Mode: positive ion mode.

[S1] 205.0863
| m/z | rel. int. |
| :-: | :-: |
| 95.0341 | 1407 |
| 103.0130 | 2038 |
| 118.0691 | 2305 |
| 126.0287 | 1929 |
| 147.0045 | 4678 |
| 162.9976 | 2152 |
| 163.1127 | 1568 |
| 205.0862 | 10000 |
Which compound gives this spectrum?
Ion formula probably C12H13O3+. This scan alone may not settle the call. RT 2002 s.

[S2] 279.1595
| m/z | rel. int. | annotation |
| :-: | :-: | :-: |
| 149.0237 | 10000 | C8H5O3+ |
| 159.8258 | 144 |  |
| 273.8048 | 190 |  |
| 279.1561 | 486 |  |
Annotation?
C16H23O4+; most likely C16H22O4 as [M+H]+. No structure assigned. Likely class: Benzene and substituted derivatives. RT 2011 s.
Chance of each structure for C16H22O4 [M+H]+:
- Dibutyl phthalate, CCCCOC(=O)c1ccccc1C(=O)OCCCC: 30%
- Diisobutyl phthalate, CC(C)COC(=O)c1ccccc1C(=O)OCC(C)C: 7%
- Octyl hydrogen phthalate, CCCCCCCCOC(=O)c1ccccc1C(=O)O: 6%
- not listed: 57%

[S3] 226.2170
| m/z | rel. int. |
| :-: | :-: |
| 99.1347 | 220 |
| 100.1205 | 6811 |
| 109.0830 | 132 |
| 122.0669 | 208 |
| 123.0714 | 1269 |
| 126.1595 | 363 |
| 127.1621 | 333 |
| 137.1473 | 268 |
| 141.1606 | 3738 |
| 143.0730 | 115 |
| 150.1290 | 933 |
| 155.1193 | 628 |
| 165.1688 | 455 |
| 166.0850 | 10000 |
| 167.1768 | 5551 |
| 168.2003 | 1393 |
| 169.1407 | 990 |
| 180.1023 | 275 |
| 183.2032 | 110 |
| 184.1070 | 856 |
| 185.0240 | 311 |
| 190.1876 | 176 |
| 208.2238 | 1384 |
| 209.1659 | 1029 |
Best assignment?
Ion formula probably C14H28NO+. This scan alone may not settle the call. Some main peaks are unassigned, so the spectrum may be mixed. RT 2013 s.

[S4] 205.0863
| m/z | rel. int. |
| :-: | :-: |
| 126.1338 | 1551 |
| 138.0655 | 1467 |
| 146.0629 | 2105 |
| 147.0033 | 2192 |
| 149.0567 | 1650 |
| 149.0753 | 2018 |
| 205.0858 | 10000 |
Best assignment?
Ion formula probably C12H13O3+. This scan alone may not settle the call. RT 2014 s.

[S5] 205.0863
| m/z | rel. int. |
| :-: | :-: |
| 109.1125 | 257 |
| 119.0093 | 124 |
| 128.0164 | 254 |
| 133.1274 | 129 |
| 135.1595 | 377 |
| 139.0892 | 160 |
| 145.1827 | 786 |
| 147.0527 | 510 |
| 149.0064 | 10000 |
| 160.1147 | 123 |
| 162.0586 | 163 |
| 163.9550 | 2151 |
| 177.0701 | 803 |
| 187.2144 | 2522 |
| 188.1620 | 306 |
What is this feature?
Ion formula probably C12H13O3+. This scan alone may not settle the call. Some main peaks are unassigned, so the spectrum may be mixed. RT 2014 s.

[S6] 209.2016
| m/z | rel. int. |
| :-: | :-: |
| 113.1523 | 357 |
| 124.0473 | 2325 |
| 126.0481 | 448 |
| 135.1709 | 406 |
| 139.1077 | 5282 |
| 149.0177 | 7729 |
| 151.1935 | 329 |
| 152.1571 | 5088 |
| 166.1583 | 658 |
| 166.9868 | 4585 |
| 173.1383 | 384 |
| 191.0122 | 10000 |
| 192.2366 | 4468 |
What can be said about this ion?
Ion formula probably C13H25N2+. This scan alone may not settle the call. RT 2017 s.

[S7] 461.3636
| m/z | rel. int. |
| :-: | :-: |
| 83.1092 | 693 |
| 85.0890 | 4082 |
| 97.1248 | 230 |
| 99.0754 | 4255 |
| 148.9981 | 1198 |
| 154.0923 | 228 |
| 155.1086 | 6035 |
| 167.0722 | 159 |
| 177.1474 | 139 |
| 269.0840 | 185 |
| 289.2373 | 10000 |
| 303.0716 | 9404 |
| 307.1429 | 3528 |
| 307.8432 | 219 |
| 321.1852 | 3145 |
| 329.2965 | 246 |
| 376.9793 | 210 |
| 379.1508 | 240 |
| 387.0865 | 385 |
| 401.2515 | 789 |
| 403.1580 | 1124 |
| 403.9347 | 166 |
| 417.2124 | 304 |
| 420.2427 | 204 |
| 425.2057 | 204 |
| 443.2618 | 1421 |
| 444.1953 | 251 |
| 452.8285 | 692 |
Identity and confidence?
Ion formula probably C29H49O4+. Some main peaks are unassigned, so the spectrum may be mixed. RT 2020 s.

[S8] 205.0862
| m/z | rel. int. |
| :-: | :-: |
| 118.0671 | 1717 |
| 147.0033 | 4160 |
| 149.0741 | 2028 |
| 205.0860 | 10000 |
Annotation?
Ion formula probably C12H13O3+. This scan alone may not settle the call. RT 2025 s.

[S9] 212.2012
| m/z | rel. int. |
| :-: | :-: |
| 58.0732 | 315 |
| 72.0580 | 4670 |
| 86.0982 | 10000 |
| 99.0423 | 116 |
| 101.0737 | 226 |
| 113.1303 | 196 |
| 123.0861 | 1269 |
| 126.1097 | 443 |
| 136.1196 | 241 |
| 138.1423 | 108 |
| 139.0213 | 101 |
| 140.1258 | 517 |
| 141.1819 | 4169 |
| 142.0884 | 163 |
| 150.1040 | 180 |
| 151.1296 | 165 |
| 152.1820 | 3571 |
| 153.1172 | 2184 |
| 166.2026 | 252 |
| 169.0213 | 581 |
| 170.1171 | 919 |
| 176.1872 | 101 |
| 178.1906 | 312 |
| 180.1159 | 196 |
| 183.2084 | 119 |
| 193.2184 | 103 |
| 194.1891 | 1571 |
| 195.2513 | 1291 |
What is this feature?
Ion formula probably C13H26NO+. RT 2027 s.

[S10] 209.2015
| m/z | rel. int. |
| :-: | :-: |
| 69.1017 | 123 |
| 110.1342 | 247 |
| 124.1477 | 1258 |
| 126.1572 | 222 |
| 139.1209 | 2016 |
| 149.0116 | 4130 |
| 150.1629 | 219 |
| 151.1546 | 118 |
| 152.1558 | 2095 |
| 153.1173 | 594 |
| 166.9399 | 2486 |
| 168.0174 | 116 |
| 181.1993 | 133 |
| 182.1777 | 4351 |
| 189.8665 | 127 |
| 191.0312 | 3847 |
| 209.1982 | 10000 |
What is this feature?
Likely siloxane background ion. This scan alone may not settle the call. RT 2029 s.

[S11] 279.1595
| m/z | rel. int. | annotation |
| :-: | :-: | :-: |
| 96.0793 | 123 |  |
| 149.0237 | 10000 | C8H5O3+ |
| 153.1294 | 147 |  |
| 164.0555 | 138 |  |
| 240.7407 | 139 |  |
| 279.1554 | 355 |  |
Identity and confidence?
C16H23O4+; most likely C16H22O4 as [M+H]+. No structure assigned. RT 2033 s.
Chance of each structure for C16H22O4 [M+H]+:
- Dibutyl phthalate, CCCCOC(=O)c1ccccc1C(=O)OCCCC: 30%
- Diisobutyl phthalate, CC(C)COC(=O)c1ccccc1C(=O)OCC(C)C: 8%
- Octyl hydrogen phthalate, CCCCCCCCOC(=O)c1ccccc1C(=O)O: 7%
- not listed: 55%

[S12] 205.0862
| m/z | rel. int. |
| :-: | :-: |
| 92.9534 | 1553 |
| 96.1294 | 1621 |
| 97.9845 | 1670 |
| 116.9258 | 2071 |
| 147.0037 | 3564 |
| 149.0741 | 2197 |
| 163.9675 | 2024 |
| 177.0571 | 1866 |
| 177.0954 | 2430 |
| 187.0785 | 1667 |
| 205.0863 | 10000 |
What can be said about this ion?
Ion formula C12H13O3+; adduct and structure open. This scan alone may not settle the call. RT 2036 s.

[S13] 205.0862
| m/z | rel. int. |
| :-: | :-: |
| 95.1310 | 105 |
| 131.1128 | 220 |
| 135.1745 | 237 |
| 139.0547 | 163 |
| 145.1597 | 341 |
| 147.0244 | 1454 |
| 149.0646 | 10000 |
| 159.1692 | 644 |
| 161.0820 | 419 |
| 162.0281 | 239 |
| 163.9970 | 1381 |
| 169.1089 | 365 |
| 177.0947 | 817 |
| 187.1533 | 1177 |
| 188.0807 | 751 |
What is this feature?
Ion formula probably C12H13O3+. Some main peaks are unassigned, so the spectrum may be mixed. RT 2036 s.

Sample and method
Acquired on: LTQ Velos ETD
Method: LC-MS/MS lipidomics, positive mode
Run type: pooled QC
Title: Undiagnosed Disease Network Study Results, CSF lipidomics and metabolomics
